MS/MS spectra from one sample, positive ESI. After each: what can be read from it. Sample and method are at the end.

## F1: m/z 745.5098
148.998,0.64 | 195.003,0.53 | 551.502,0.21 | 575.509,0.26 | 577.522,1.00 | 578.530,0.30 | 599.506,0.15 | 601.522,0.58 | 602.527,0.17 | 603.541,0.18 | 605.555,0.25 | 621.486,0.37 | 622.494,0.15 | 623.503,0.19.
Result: No formula scored well. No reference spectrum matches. Retention time: 604 s.

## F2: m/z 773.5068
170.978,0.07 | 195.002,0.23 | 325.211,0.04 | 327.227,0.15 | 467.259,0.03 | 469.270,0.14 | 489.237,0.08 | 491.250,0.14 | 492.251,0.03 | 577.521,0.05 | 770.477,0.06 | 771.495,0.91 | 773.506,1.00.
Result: Best ion formula, uncertain: C43H75NaO8P+. This ion alone may not settle the call. Retention time: 737 s.

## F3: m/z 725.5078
148.997,1.00 <C2H7NaO4P+> | 167.009,0.07 <C2H9NaO5P+> | 467.253,0.09 <C23H41NaO6P+> | 575.507,0.19 <C37H67O4+> | 576.506,0.06 | 577.521,0.16 <C37H69O4+> | 578.518,0.05 | 597.486,0.34 | 598.491,0.14 | 599.501,0.28 <C37H68NaO4+> | 600.505,0.11 | 601.518,0.04 <C37H70NaO4+> | 723.494,0.39 | 725.500,0.48.
Result: Likely formula C39H75O8P ([M+Na]+, ion C39H75NaO8P+). Class: Glycerophospholipids. Retention time: 765 s.
Ranked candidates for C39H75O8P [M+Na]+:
  1-palmitoyl-2-oleoyl-glycero-3-phosphoethanol, CCCCCCCCC=CCCCCCCCC(=O)OC(COC(=O)CCCCCCCCCCCCCCC)COP(=O)(O)OCC, p=30%
  CCCCCCCCC=CCCCCCCCC(=O)OCC(COP(=O)(O)OCC)OC(=O)CCCCCCCCCCCCCCC, p=11%
  not listed, p=59%

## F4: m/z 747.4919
148.997,0.89 <C2H7NaO4P+> | 167.007,0.12 <C2H9NaO5P+> | 170.979,0.10 | 195.004,0.18 <C3H9NaO6P+> | 301.212,0.09 | 467.254,0.13 | 469.268,0.23 <C23H43NaO6P+> | 601.521,0.20 <C39H69O4+> | 603.535,0.26 | 623.503,0.42 <C39H68NaO4+> | 624.505,0.15 | 625.521,0.43 | 745.476,1.00 | 747.489,0.84 <C41H73NaO8P+ precursor>.
Result: Ion formula C41H73NaO8P+; adduct and structure open. Class: Glycerophospholipids. A better scan would help confirm this. Retention time: 754 s.

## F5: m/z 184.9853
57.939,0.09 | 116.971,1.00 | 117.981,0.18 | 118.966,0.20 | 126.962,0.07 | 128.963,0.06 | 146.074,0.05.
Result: Likely inorganic or metal-containing ion. Retention time: 695 s.

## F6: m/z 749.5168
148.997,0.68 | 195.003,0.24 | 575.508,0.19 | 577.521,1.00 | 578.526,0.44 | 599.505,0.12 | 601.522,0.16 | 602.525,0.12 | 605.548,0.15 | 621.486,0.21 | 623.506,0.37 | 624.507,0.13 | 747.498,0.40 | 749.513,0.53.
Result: No formula scored well. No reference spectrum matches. Retention time: 629 s.

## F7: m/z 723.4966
148.998,1.00 <C2H7NaO4P+> | 167.008,0.06 <C2H9NaO5P+> | 443.252,0.06 <C21H41NaO6P+> | 467.256,0.05 <C23H41NaO6P+> | 575.506,0.23 <C37H67O4+> | 576.504,0.06 | 577.519,0.19 | 578.529,0.07 | 597.486,0.48 | 598.489,0.19 | 599.501,0.23 <C37H68NaO4+> | 600.507,0.09 | 601.521,0.06 <C37H70NaO4+> | 723.497,0.56 <C39H73NaO8P+ precursor>.
Result: [M+Na]+ of C39H73O8P; a weak lead is CCCCCC=CCC=CCCCCCCCC(=O)OCC(COP(=O)(O)OCC)OC(=O)CCCCCCCCCCCCCCC or something close to it. Class: Glycerophospholipids. Retention time: 734 s.
Ranked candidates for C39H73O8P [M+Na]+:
  1-palmitoyl-2-linoleoyl-glycero-3-phosphoethanol, CCCCCC=CCC=CCCCCCCCC(=O)OC(COC(=O)CCCCCCCCCCCCCCC)COP(=O)(O)OCC, p=30%
  CCCCCC=CCC=CCCCCCCCC(=O)OCC(COP(=O)(O)OCC)OC(=O)CCCCCCCCCCCCCCC, p=20%
  CCCCCC=CCC=CCCCCCCCC(=O)OC(COC(=O)C(C)CCCCCCCCCCCCC)COP(=O)(O)OCC, p=4%
  not listed, p=46%

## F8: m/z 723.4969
148.998,1.00 | 167.009,0.11 | 183.041,0.13 <C5H12O5P+> | 263.236,0.10 <C18H31O+> | 551.504,0.09 <C35H67O4+> | 575.506,0.28 <C37H67O4+> | 576.509,0.14 <C37H68O4+•> | 597.487,0.69 | 598.492,0.32 | 599.503,0.39 <C39H67O4+> | 600.509,0.20 | 601.519,0.53 <C39H69O4+> | 602.531,0.12 <C39H70O4+•> | 723.498,0.74 <C41H72O8P+ precursor>.
Result: Likely formula C41H71O8P ([M+H]+, ion C41H72O8P+). A better scan would help confirm this. Retention time: 670 s.
Ranked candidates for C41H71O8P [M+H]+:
  CCC=CCC=CCC=CCCCCCCCC(=O)OC(COC(=O)CCCCCCCC=CCC=CCCCCC)COP(=O)(O)OCC, p=38%
  not listed, p=62%

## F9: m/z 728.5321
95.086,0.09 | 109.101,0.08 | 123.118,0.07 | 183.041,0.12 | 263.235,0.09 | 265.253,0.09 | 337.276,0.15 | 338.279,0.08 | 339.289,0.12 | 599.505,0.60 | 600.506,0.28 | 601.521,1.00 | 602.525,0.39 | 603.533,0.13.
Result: By mass alone: 109.101 C8H13+, 95.086 C7H11+. No formula scored well. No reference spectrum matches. Retention time: 618 s.

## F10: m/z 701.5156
81.070,0.04 | 95.086,0.07 <C7H11+> | 109.102,0.04 <C8H13+> | 183.042,0.08 <C5H12O5P+> | 239.239,0.07 | 263.238,0.06 <C18H31O+> | 313.274,0.12 <C19H37O3+> | 337.273,0.03 | 573.491,0.09 <C37H65O4+> | 574.498,0.04 | 575.506,1.00 <C37H67O4+> | 576.511,0.42 | 577.516,0.08 | 698.447,0.05.
Result: [M+H]+ of C39H73O8P; a weak lead is 1-palmitoyl-2-linoleoyl-glycero-3-phosphoethanol, CCCCCC=CCC=CCCCCCCCC(=O)OC(COC(=O)CCCCCCCCCCCCCCC)COP(=O)(O)OCC or something close to it. Class: Glycerophospholipids. Retention time: 609 s.
Ranked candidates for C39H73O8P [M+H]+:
  1-palmitoyl-2-linoleoyl-glycero-3-phosphoethanol, CCCCCC=CCC=CCCCCCCCC(=O)OC(COC(=O)CCCCCCCCCCCCCCC)COP(=O)(O)OCC, p=55%
  CCCCCC=CCC=CCCCCCCCC(=O)OCC(COP(=O)(O)OCC)OC(=O)CCCCCCCCCCCCCCC, p=13%
  CCCCCC=CCC=CCCCCCCCC(=O)OC(COC(=O)C(C)CCCCCCCCCCCCC)COP(=O)(O)OCC, p=3%
  not listed, p=29%

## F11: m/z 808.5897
146.983,0.81 <C2H5NaO4P+> | 184.074,0.12 | 467.251,0.06 <C23H41NaO6P+> | 551.508,0.12 | 577.529,0.08 | 603.535,0.25 | 604.537,0.09 | 625.518,0.54 | 626.520,0.29 | 627.529,0.06 | 687.618,0.06 | 749.515,0.55 | 750.517,0.26 | 808.584,1.00 <C44H84NNaO8P+ precursor>.
Result: Ion formula C44H84NNaO8P+; adduct and structure open. Class: Glycerophospholipids. Retention time: 606 s.

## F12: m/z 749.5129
148.996,1.00 | 195.005,0.09 | 575.504,0.12 | 577.521,0.35 <C37H69O4+> | 578.525,0.18 | 601.523,0.25 <C39H69O4+> | 602.527,0.10 | 621.485,0.20 | 622.489,0.13 | 623.501,0.47 | 624.505,0.14 | 746.486,0.18 | 747.491,0.30 | 749.509,0.71 <C41H75NaO8P+ precursor>.
Result: Best ion formula, uncertain: C41H75NaO8P+. Retention time: 664 s.

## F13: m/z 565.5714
281.295,0.16 <C18H37N2+> | 282.279,0.90 <C18H36NO+> | 283.284,0.18 | 298.277,0.03 | 299.307,0.37 <C18H39N2O+> | 300.309,0.07 | 309.325,0.14 | 310.312,1.00 <C20H40NO+> | 311.315,0.19 | 312.327,0.06 <C20H42NO+> | 327.337,0.28 <C20H43N2O+> | 328.343,0.05 | 565.568,0.12 <C36H73N2O2+ precursor>.
Result: [M+H]+ of C36H72N2O2; a weak lead is N-[2-(hexadecanoylamino)ethyl]octadecanamide, CCCCCCCCCCCCCCCCCC(=O)NCCNC(=O)CCCCCCCCCCCCCCC or something close to it. Class: Fatty Acyls. Retention time: 608 s.
Ranked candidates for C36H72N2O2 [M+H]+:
  N-[2-(hexadecanoylamino)ethyl]octadecanamide, CCCCCCCCCCCCCCCCCC(=O)NCCNC(=O)CCCCCCCCCCCCCCC, p=43%
  not listed, p=57%

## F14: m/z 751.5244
148.998,1.00 <C2H7NaO4P+> | 167.009,0.10 <C2H9NaO5P+> | 469.271,0.14 | 601.521,0.15 <C39H69O4+> | 602.521,0.08 | 603.538,0.17 <C39H71O4+> | 604.540,0.08 | 623.505,0.34 | 624.506,0.21 | 625.520,0.33 | 626.520,0.14 | 748.495,0.18 | 749.509,0.46 | 751.528,0.48 <C41H77NaO8P+ precursor>.
Result: Likely formula C41H77O8P ([M+Na]+, ion C41H77NaO8P+). Class: Glycerophospholipids. Retention time: 727 s.
Ranked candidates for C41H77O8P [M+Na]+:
  CCCCCCCCC=CCCCCCCCC(=O)OCC(COP(=O)(O)OCC)OC(=O)CCCCCCCC=CCCCCCCCC, p=30%
  CCCCCCCCC=CCCCCCCCC(=O)OCC(COP(=O)(OC)OC)OC(=O)CCCCCCCC=CCCCCCCCC, p=7%
  not listed, p=63%

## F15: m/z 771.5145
184.072,0.21 | 185.072,0.04 | 194.959,0.04 | 195.003,1.00 <C3H9NaO6P+> | 504.353,0.05 | 575.505,0.04 | 577.522,0.20 <C37H69O4+> | 578.521,0.05 | 599.502,0.10 | 600.500,0.06 | 601.520,0.04 | 631.572,0.10 | 769.487,0.09 | 771.515,0.30 <C40H77NaO10P+ precursor>.
Result: Best ion formula, uncertain: C40H77NaO10P+. Retention time: 604 s.

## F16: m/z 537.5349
281.295,0.17 <C18H37N2+> | 282.280,1.00 <C18H36NO+> | 283.283,0.17 | 299.306,0.25 <C18H39N2O+> | 300.311,0.06 | 535.321,0.05 | 537.536,0.05 <C34H69N2O2+ precursor>.
Result: [M+H]+ of C34H68N2O2; a weak lead is N-[2-(hexadecanoylamino)ethyl]hexadecanamide, CCCCCCCCCCCCCCCC(=O)NCCNC(=O)CCCCCCCCCCCCCCC or something close to it. Class: Fatty Acyls. Retention time: 717 s.
Ranked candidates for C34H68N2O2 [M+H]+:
  N-[2-(hexadecanoylamino)ethyl]hexadecanamide, CCCCCCCCCCCCCCCC(=O)NCCNC(=O)CCCCCCCCCCCCCCC, p=68%
  not listed, p=32%

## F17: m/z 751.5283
148.997,1.00 <C2H7NaO4P+> | 167.008,0.09 <C2H9NaO5P+> | 469.269,0.13 <C23H43NaO6P+> | 601.522,0.16 <C39H69O4+> | 602.525,0.06 | 603.539,0.22 | 604.540,0.10 | 623.502,0.25 | 624.504,0.16 | 625.518,0.34 | 626.516,0.13 | 748.494,0.15 | 749.508,0.49 | 751.526,0.65 <C41H77NaO8P+ precursor>.
Result: Likely formula C41H77O8P ([M+Na]+, ion C41H77NaO8P+). Class: Glycerophospholipids. Retention time: 760 s.
Ranked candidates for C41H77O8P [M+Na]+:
  CCCCCCCCC=CCCCCCCCC(=O)OCC(COP(=O)(O)OCC)OC(=O)CCCCCCCC=CCCCCCCCC, p=30%
  CCCCCCCCC=CCCCCCCCC(=O)OCC(COP(=O)(OC)OC)OC(=O)CCCCCCCC=CCCCCCCCC, p=7%
  not listed, p=63%

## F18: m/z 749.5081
148.998,1.00 <C2H7NaO4P+> | 167.009,0.12 | 195.003,0.13 <C3H9NaO6P+> | 469.270,0.13 | 577.526,0.12 | 599.502,0.11 | 601.523,0.24 <C39H69O4+> | 602.528,0.17 | 621.485,0.21 | 623.502,0.61 | 624.505,0.25 | 746.477,0.21 | 747.496,0.28 | 749.514,0.86 <C41H75NaO8P+ precursor>.
Result: Likely formula C41H75O8P ([M+Na]+, ion C41H75NaO8P+). Class: Glycerophospholipids. Retention time: 690 s.
Ranked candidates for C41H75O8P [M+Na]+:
  CCCCCC=CCC=CCCCCCCCC(=O)OC(COC(=O)CCCCCCCC=CCCCCCCCC)COP(=O)(O)OCC, p=30%
  CCC=CCC=CCC=CCCCCCCCCCC(=O)OC(COC(=O)CCCCCCCCCCCCCCC)COP(=O)(O)OCC, p=8%
  CCCC=CCC=CCCCCCCCC(=O)OC(COC(=O)CCCCCCCCCC=CCCCCCCCC)COP(=O)(O)OCC, p=4%
  not listed, p=58%

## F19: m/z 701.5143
95.086,0.05 <C7H11+> | 109.102,0.06 <C8H13+> | 183.043,0.09 <C12H7O2+> | 239.229,0.04 | 245.222,0.04 | 263.236,0.05 <C18H31O+> | 313.272,0.11 <C19H37O3+> | 573.491,0.09 <C37H65O4+> | 575.505,1.00 <C37H67O4+> | 576.508,0.44 | 577.513,0.08 | 680.689,0.05 | 698.462,0.06 | 699.464,0.06.
Result: [M+H]+ of C39H73O8P; a weak lead is 1-palmitoyl-2-linoleoyl-glycero-3-phosphoethanol, CCCCCC=CCC=CCCCCCCCC(=O)OC(COC(=O)CCCCCCCCCCCCCCC)COP(=O)(O)OCC or something close to it. Class: Glycerophospholipids. Retention time: 670 s.
Ranked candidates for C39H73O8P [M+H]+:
  1-palmitoyl-2-linoleoyl-glycero-3-phosphoethanol, CCCCCC=CCC=CCCCCCCCC(=O)OC(COC(=O)CCCCCCCCCCCCCCC)COP(=O)(O)OCC, p=54%
  CCCCCC=CCC=CCCCCCCCC(=O)OCC(COP(=O)(O)OCC)OC(=O)CCCCCCCCCCCCCCC, p=13%
  CCCCCC=CCC=CCCCCCCCC(=O)OC(COC(=O)C(C)CCCCCCCCCCCCC)COP(=O)(O)OCC, p=3%
  not listed, p=30%

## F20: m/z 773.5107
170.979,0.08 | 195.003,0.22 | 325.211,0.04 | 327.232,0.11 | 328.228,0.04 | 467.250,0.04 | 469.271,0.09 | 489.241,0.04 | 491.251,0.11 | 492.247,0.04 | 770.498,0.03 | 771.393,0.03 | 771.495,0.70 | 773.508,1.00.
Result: Best ion formula, uncertain: C43H75NaO8P+. This ion alone may not settle the call. Retention time: 736 s.

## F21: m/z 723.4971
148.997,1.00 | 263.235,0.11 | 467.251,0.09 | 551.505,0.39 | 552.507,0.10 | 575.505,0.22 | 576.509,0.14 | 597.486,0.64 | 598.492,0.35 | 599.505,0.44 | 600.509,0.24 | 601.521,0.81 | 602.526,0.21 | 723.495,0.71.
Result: Best ion formula, uncertain: C41H72O8P+. This ion alone may not settle the call. Retention time: 639 s.

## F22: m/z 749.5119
148.998,1.00 <C2H7NaO4P+> | 167.008,0.11 <C2H9NaO5P+> | 467.256,0.09 | 469.270,0.07 | 601.525,0.27 | 602.531,0.09 | 603.534,0.11 | 621.489,0.09 | 623.502,0.55 | 624.513,0.16 | 625.515,0.15 <C39H70NaO4+> | 746.481,0.27 | 747.494,0.20 | 749.512,0.71 <C41H75NaO8P+ precursor>.
Result: Likely formula C41H75O8P ([M+Na]+, ion C41H75NaO8P+). Class: Glycerophospholipids. Retention time: 699 s.
Ranked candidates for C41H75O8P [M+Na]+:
  CCCCCC=CCC=CCCCCCCCC(=O)OC(COC(=O)CCCCCCCC=CCCCCCCCC)COP(=O)(O)OCC, p=30%
  CCC=CCC=CCC=CCCCCCCCCCC(=O)OC(COC(=O)CCCCCCCCCCCCCCC)COP(=O)(O)OCC, p=8%
  CCCC=CCC=CCCCCCCCC(=O)OC(COC(=O)CCCCCCCCCC=CCCCCCCCC)COP(=O)(O)OCC, p=4%
  not listed, p=58%

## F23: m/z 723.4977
148.997,1.00 <C2H7NaO4P+> | 167.008,0.10 <C2H9NaO5P+> | 263.238,0.05 <C18H31O+> | 467.253,0.09 <C23H41NaO6P+> | 468.256,0.04 | 575.505,0.30 <C37H67O4+> | 576.508,0.14 | 597.486,0.59 | 598.492,0.19 | 599.503,0.11 <C37H68NaO4+> | 600.501,0.05 | 601.520,0.16 <C37H70NaO4+> | 602.522,0.05 | 723.495,0.84 <C39H73NaO8P+ precursor>.
Result: [M+Na]+ of C39H73O8P; a weak lead is CCCCCC=CCC=CCCCCCCCC(=O)OCC(COP(=O)(O)OCC)OC(=O)CCCCCCCCCCCCCCC or something close to it. Class: Glycerophospholipids. Retention time: 704 s.
Ranked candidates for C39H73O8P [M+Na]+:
  1-palmitoyl-2-linoleoyl-glycero-3-phosphoethanol, CCCCCC=CCC=CCCCCCCCC(=O)OC(COC(=O)CCCCCCCCCCCCCCC)COP(=O)(O)OCC, p=30%
  CCCCCC=CCC=CCCCCCCCC(=O)OCC(COP(=O)(O)OCC)OC(=O)CCCCCCCCCCCCCCC, p=20%
  CCCCCC=CCC=CCCCCCCCC(=O)OC(COC(=O)C(C)CCCCCCCCCCCCC)COP(=O)(O)OCC, p=4%
  not listed, p=46%

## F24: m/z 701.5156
95.086,0.06 <C7H11+> | 109.101,0.07 <C8H13+> | 183.041,0.07 <C5H12O5P+> | 313.276,0.05 <C19H37O3+> | 337.271,0.05 | 575.504,1.00 <C37H67O4+> | 576.509,0.33 | 577.518,0.18 <C37H69O4+> | 578.525,0.06 | 698.451,0.29 | 698.955,0.19 | 699.455,0.07.
Result: Likely formula C39H73O8P ([M+H]+, ion C39H74O8P+). Class: Glycerophospholipids. Retention time: 709 s.
Ranked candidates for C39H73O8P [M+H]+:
  1-palmitoyl-2-linoleoyl-glycero-3-phosphoethanol, CCCCCC=CCC=CCCCCCCCC(=O)OC(COC(=O)CCCCCCCCCCCCCCC)COP(=O)(O)OCC, p=30%
  CCCCCC=CCC=CCCCCCCCC(=O)OCC(COP(=O)(O)OCC)OC(=O)CCCCCCCCCCCCCCC, p=11%
  CCCCCC=CCC=CCCCCCCCC(=O)OC(COC(=O)C(C)CCCCCCCCCCCCC)COP(=O)(O)OCC, p=4%
  not listed, p=55%

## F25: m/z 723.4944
148.997,1.00 <C2H7NaO4P+> | 167.008,0.07 <C2H9NaO5P+> | 443.256,0.06 <C23H40O6P+> | 467.257,0.06 | 575.503,0.15 | 576.507,0.10 | 577.521,0.23 <C37H69O4+> | 578.527,0.10 | 597.488,0.32 | 598.487,0.17 | 599.503,0.32 <C37H68NaO4+> | 600.507,0.06 | 721.469,0.05 | 723.495,0.57 <C39H73NaO8P+ precursor>.
Result: [M+Na]+ of C39H73O8P; a weak lead is CCCCCC=CCC=CCCCCCCCC(=O)OCC(COP(=O)(O)OCC)OC(=O)CCCCCCCCCCCCCCC or something close to it. Class: Glycerophospholipids. Retention time: 767 s.
Ranked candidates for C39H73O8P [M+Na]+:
  1-palmitoyl-2-linoleoyl-glycero-3-phosphoethanol, CCCCCC=CCC=CCCCCCCCC(=O)OC(COC(=O)CCCCCCCCCCCCCCC)COP(=O)(O)OCC, p=30%
  CCCCCC=CCC=CCCCCCCCC(=O)OCC(COP(=O)(O)OCC)OC(=O)CCCCCCCCCCCCCCC, p=20%
  CCCCCC=CCC=CCCCCCCCC(=O)OC(COC(=O)C(C)CCCCCCCCCCCCC)COP(=O)(O)OCC, p=4%
  not listed, p=46%

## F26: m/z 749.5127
148.997,1.00 <C2H7NaO4P+> | 167.008,0.10 <C2H9NaO5P+> | 467.249,0.10 | 577.518,0.09 | 601.522,0.20 <C39H69O4+> | 602.521,0.08 | 621.488,0.15 | 622.494,0.08 | 623.502,0.49 | 624.508,0.22 | 625.518,0.09 <C39H70NaO4+> | 746.484,0.22 | 747.490,0.25 | 749.511,0.71 <C41H75NaO8P+ precursor>.
Result: Likely formula C41H75O8P ([M+Na]+, ion C41H75NaO8P+). Class: Glycerophospholipids. Retention time: 691 s.
Ranked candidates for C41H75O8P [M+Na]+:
  CCCCCC=CCC=CCCCCCCCC(=O)OC(COC(=O)CCCCCCCC=CCCCCCCCC)COP(=O)(O)OCC, p=30%
  CCC=CCC=CCC=CCCCCCCCCCC(=O)OC(COC(=O)CCCCCCCCCCCCCCC)COP(=O)(O)OCC, p=8%
  CCCC=CCC=CCCCCCCCC(=O)OC(COC(=O)CCCCCCCCCC=CCCCCCCCC)COP(=O)(O)OCC, p=4%
  not listed, p=58%

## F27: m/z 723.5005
148.998,1.00 | 263.239,0.17 | 313.276,0.16 | 551.505,0.66 <C35H67O4+> | 552.509,0.26 | 575.507,0.28 <C37H67O4+> | 576.509,0.16 <C37H68O4+•> | 597.488,0.57 | 598.490,0.22 | 599.504,0.72 <C39H67O4+> | 600.511,0.31 <C39H68O4+•> | 601.522,0.74 <C39H69O4+> | 602.525,0.18 | 723.495,0.71.
Result: Likely formula C41H71O8P ([M+H]+, ion C41H72O8P+). A better scan would help confirm this. Retention time: 609 s.
Ranked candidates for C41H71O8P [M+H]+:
  CCC=CCC=CCC=CCCCCCCCC(=O)OC(COC(=O)CCCCCCCC=CCC=CCCCCC)COP(=O)(O)OCC, p=30%
  not listed, p=70%

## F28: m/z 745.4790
148.997,0.45 <C2H7NaO4P+> | 170.983,0.08 | 195.005,0.08 | 301.210,0.06 | 465.233,0.09 | 467.252,0.10 <C23H41NaO6P+> | 469.272,0.11 | 491.256,0.06 | 601.520,0.18 | 603.532,0.08 <C39H71O4+> | 623.504,0.24 <C39H68NaO4+> | 624.507,0.08 | 625.514,0.05 <C39H70NaO4+> | 745.478,1.00 <C41H71NaO8P+ precursor>.
Result: Likely formula C41H71O8P ([M+Na]+, ion C41H71NaO8P+). Class: Glycerophospholipids. A better scan would help confirm this. Retention time: 734 s.
Ranked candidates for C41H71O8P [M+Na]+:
  CCC=CCC=CCC=CCCCCCCCC(=O)OC(COC(=O)CCCCCCCC=CCC=CCCCCC)COP(=O)(O)OCC, p=30%
  not listed, p=70%

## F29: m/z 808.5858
146.982,0.71 <C2H5NaO4P+> | 184.076,0.10 <C12H10NO+> | 467.253,0.11 <C23H41NaO6P+> | 551.504,0.11 | 601.522,0.09 | 603.536,0.33 | 604.538,0.11 | 625.520,0.50 | 626.522,0.21 | 727.471,0.10 | 749.515,0.54 | 750.518,0.29 <C41H76NaO8P+•> | 806.566,0.08 | 808.583,1.00 <C44H84NNaO8P+ precursor>.
Result: Ion formula C44H84NNaO8P+; adduct and structure open. Class: Glycerophospholipids. Retention time: 610 s.

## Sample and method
Mass spectrometer: maXis
Run type: blank
Method: solvent blank
Title: GFOP - Food - Plate2 fruit vegetable
Repository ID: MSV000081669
